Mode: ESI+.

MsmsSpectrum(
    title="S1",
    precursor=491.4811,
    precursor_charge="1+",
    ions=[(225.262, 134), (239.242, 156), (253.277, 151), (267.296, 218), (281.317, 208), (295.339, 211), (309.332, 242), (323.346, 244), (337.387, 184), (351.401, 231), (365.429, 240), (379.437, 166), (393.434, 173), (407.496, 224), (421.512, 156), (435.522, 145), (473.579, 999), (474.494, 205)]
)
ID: Tentative composition C33H63O2+. A better scan would help confirm this. Some main peaks are unassigned, so the spectrum may be mixed. Eluted at 3520 s.

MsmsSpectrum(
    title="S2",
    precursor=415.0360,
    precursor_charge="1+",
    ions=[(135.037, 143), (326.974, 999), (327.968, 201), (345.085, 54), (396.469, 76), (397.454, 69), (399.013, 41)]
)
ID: Reads as inorganic or metal-containing ion. A better scan would help confirm this. Estimated probability 0.75. Eluted at 3372 s.

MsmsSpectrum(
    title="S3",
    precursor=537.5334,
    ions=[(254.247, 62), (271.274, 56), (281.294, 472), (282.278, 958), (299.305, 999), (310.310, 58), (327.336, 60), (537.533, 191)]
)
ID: Likely formula C34H68N2O2 ([M+H]+, ion C34H69N2O2+). Estimated probability 0.99. Eluted at 3496 s.
Assigned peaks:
  254.247 C16H32NO+
  271.274 C16H35N2O+
  281.294 C18H37N2+
  282.278 C18H36NO+
  299.305 C18H39N2O+
  310.310 C20H40NO+
  327.336 C20H43N2O+
  537.533 precursor
Structure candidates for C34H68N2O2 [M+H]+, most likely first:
  N-[2-(hexadecanoylamino)ethyl]hexadecanamide, CCCCCCCCCCCCCCCC(=O)NCCNC(=O)CCCCCCCCCCCCCCC: 0.30
  CCCCCCCCCCCCCCCCCC(=O)NCCNC(=O)CCCCCCCCCCCCC (in silico): 0.04
  none of these: 0.66

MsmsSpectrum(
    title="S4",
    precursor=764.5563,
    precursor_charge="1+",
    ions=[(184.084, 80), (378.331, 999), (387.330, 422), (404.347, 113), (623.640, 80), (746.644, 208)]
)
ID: Composition C44H79NO7P+; not identified further. A better scan would help confirm this. Eluted at 3498 s.

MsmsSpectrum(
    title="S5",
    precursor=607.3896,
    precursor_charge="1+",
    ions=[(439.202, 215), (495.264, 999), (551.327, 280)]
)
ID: Likely formula C38H55O4P ([M+H]+, ion C38H56O4P+). Estimated probability 0.88. Eluted at 3384 s.
Assigned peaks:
  439.202 C26H32O4P+
  495.264 C30H40O4P+
  551.327 C34H48O4P+ (loss of C4H8)
Structure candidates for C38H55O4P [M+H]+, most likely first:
  CC(C)(C)c1ccc(OP(=O)(Oc2ccc(C(C)(C)C)cc2C(C)(C)C)Oc2ccc(C(C)(C)C)cc2C(C)(C)C)cc1 (in silico): 0.16
  (2-tert-butylphenyl) bis(2,4-ditert-butylphenyl) phosphate, CC(C)(C)c1ccc(OP(=O)(Oc2ccccc2C(C)(C)C)Oc2ccc(C(C)(C)C)cc2C(C)(C)C)c(C(C)(C)C)c1: 0.04
  none of these: 0.80

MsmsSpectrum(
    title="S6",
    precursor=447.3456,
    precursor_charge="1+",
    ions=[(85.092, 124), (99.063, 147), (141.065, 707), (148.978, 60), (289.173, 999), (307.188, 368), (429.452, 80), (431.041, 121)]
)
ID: Tentative composition C28H47O4+. A better scan would help confirm this. Some main peaks are unassigned, so the spectrum may be mixed. Eluted at 3523 s.

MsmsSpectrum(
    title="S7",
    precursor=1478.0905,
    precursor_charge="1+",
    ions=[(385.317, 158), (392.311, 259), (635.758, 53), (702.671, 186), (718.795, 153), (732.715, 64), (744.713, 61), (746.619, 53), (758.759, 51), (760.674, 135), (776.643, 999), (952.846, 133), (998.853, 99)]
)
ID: Composition C82H156N2NaO14P2+; not identified further. Another ion of the same compound would help confirm this. Some main peaks are unassigned, so the spectrum may be mixed. Eluted at 3541 s.

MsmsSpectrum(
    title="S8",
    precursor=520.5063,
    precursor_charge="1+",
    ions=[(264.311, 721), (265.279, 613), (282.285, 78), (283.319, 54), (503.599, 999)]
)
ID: Composition C34H66NO2+; not identified further. A better scan would help confirm this. Some main peaks are unassigned, so the spectrum may be mixed. Eluted at 3415 s.

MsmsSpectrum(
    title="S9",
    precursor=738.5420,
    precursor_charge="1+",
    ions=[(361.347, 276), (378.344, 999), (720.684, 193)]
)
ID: Composition C42H77NO7P+; not identified further. A better scan would help confirm this. Eluted at 3457 s.

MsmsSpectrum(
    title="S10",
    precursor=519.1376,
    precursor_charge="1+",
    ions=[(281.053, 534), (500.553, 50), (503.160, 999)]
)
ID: Reads as siloxane background ion. A better scan would help confirm this. Estimated probability 0.93. Eluted at 3383 s.

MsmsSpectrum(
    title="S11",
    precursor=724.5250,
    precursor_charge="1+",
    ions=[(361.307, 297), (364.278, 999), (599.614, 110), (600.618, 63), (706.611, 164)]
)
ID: Composition C41H75NO7P+; not identified further. A better scan would help confirm this. Estimated probability 0.98. Eluted at 3453 s.
Assigned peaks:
  361.307 C24H41O2+

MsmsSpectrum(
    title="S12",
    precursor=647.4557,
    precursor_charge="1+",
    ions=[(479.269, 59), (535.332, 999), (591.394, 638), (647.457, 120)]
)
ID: [M+H]+ of C42H63O3P; probably Irgafos 168, CC(C)(C)c1ccc(OP(Oc2ccc(C(C)(C)C)cc2C(C)(C)C)Oc2ccc(C(C)(C)C)cc2C(C)(C)C)c(C(C)(C)C)c1 or a near isomer. Estimated probability 0.72. Eluted at 3444 s.
Assigned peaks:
  479.269 C30H40O3P+
  535.332 C34H48O3P+
  591.394 C38H56O3P+ (loss of C4H8)
  647.457 precursor
Structure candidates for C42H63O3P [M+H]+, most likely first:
  Irgafos 168, CC(C)(C)c1ccc(OP(Oc2ccc(C(C)(C)C)cc2C(C)(C)C)Oc2ccc(C(C)(C)C)cc2C(C)(C)C)c(C(C)(C)C)c1: 0.41
  none of these: 0.59

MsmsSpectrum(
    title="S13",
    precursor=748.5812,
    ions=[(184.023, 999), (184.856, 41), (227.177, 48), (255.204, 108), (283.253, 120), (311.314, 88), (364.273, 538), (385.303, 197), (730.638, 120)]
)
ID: Tentative composition C41H83NO8P+. A better scan would help confirm this. Estimated probability 0.67. Eluted at 3444 s.
Assigned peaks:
  184.023 C7H6NO5+

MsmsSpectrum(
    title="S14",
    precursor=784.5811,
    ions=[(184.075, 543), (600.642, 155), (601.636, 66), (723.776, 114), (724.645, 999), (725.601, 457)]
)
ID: Tentative composition C44H83NO8P+. Some main peaks are unassigned, so the spectrum may be mixed. Eluted at 3420 s.

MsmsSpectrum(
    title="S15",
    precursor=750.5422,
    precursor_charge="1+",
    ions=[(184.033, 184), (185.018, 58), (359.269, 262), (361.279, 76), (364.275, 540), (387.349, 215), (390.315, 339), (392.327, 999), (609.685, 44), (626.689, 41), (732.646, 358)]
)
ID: Likely the lipid PE O-38:5;O (C43H78NO8P, [M+H-H2O]+). Estimated probability 0.77. Eluted at 3492 s.
Assigned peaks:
  359.269 C20H40O3P+
  387.349 C26H45NO+•
  392.327 C21H47NO3P+

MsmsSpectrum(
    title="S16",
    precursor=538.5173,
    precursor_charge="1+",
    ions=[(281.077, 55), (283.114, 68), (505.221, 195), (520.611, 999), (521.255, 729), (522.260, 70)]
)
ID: Tentative composition C34H68NO3+. Some main peaks are unassigned, so the spectrum may be mixed. Eluted at 3429 s.

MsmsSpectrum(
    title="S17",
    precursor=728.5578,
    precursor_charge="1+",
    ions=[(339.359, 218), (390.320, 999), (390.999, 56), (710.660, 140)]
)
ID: Tentative composition C41H79NO7P+. Eluted at 3546 s.

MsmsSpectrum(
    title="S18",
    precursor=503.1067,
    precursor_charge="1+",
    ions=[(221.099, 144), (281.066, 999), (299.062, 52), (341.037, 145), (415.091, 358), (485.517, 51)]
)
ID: Reads as siloxane background ion. A better scan would help confirm this. Estimated probability 0.93. Eluted at 3370 s.

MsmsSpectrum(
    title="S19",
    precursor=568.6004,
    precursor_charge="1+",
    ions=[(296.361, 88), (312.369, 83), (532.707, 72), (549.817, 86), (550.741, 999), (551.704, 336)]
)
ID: Composition C37H78NO2+; not identified further. A better scan would help confirm this. Eluted at 3514 s.

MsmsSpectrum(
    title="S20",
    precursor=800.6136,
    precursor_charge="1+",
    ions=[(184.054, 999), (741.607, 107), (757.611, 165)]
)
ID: Tentative composition C45H87NO8P+. Eluted at 3524 s.

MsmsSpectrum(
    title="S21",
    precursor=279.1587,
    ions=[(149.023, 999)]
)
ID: Tentatively Dibutyl phthalate, CCCCOC(=O)c1ccccc1C(=O)OCCCC or a related isomer (C16H22O4, [M+H]+). Estimated probability 0.52. Eluted at 3374 s.
Assigned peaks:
  149.023 C8H5O3+
Structure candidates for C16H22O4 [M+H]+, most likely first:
  Dibutyl phthalate, CCCCOC(=O)c1ccccc1C(=O)OCCCC: 0.41
  Diisobutyl phthalate, CC(C)COC(=O)c1ccccc1C(=O)OCC(C)C: 0.06
  Octyl hydrogen phthalate, CCCCCCCCOC(=O)c1ccccc1C(=O)O: 0.05
  none of these: 0.48

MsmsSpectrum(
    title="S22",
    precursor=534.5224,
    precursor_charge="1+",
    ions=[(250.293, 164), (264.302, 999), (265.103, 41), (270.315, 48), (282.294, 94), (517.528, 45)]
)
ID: Composition C35H68NO2+; not identified further. A better scan would help confirm this. Some main peaks are unassigned, so the spectrum may be mixed. Eluted at 3506 s.

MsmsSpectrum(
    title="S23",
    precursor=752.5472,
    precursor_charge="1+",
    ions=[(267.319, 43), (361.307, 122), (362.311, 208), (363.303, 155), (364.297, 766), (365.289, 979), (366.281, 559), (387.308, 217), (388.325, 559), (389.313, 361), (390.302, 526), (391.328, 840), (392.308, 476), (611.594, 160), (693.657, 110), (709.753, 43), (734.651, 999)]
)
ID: Tentative composition C43H77NO7P+. The selected precursor is its M+2 isotope peak. Eluted at 3422 s.

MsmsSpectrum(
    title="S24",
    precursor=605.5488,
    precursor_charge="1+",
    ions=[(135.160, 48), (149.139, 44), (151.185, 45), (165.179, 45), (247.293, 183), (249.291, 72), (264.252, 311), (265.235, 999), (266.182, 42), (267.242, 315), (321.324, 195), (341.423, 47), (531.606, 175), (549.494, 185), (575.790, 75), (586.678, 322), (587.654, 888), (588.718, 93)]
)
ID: Composition C39H73O4+; not identified further. A better scan would help confirm this. Eluted at 3366 s.

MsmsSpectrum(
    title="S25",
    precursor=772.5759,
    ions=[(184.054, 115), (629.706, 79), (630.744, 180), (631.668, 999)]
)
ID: Tentative composition C43H81NO8P+. The selected precursor is its M+2 isotope peak. Eluted at 3531 s.

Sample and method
Source: Homo sapiens
Instrument: LTQ Orbitrap Velos
Material: primary lung fibroblasts
Time: 0 h
Treatment: mock infection (control)
Method: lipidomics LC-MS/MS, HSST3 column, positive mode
Dataset: Primary human fibroblasts Lipidome response to an icMERS coronavirus (GNPS)
Accession: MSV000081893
